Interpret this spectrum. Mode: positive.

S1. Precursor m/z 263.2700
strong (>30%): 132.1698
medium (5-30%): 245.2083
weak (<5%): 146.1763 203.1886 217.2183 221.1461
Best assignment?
Tentative composition C14H35N2O2+. This scan alone may not settle the call. Some main peaks are unassigned, so the spectrum may be mixed. It comes off at 668 s.

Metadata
Species: Homo sapiens
MS platform: LTQ Velos ETD
Material: blood plasma
Method: LC-MS/MS lipidomics, positive mode
Dataset: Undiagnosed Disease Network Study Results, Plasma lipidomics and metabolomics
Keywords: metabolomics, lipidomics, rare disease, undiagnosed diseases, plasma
